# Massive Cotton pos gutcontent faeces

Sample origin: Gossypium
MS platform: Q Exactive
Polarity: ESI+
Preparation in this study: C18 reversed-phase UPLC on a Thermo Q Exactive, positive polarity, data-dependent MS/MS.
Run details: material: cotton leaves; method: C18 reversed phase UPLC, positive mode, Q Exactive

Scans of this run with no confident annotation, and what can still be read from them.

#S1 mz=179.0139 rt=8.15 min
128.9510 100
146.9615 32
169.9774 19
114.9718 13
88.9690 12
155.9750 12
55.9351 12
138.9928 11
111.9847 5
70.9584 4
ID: Likely inorganic or metal-containing ion.

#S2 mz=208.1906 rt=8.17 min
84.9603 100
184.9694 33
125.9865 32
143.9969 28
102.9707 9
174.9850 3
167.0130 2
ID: Likely inorganic or metal-containing ion.

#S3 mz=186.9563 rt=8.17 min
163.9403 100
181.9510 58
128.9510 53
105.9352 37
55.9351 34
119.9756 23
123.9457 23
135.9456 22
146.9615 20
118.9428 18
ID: Likely inorganic or metal-containing ion.

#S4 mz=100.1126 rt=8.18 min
100.1126 100 C6H14N+ precursor
83.0861 42 C6H11+ loss of NH3
55.0549 26 C4H7+ loss of C2H7N
83.0246 16
72.0815 12 C4H10N+ loss of C2H4
57.0454 6
58.0658 5 C3H8N+ loss of C3H6
97.0566 3
61.9523 3
50.0565 3
ID: C6H14N+; most likely C6H13N as [M+H]+. No structure assigned. Likely class: Organonitrogen compounds.
Candidates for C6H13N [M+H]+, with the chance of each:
- 0.39 Cyclohexylamine, NC1CCCCC1
- 0.61 none of these

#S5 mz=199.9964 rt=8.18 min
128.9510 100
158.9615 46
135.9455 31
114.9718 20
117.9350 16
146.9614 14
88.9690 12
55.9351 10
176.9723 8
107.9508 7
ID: Likely inorganic or metal-containing ion.

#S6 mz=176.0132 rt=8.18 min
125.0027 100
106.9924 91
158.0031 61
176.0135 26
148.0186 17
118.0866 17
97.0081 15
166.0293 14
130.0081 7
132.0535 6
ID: Mass differences fit H2O to 158.0031, CO to 148.0186.

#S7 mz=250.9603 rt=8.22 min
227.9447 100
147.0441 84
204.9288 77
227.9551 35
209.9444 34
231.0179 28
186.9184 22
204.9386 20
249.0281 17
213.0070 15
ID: Likely inorganic or metal-containing ion.

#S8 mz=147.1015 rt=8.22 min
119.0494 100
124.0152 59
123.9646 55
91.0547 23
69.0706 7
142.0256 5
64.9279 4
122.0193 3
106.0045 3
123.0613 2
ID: C7H15O3+; most likely C7H14O3 as [M+H]+. No structure assigned. Some main peaks are unassigned, so the spectrum may be mixed.
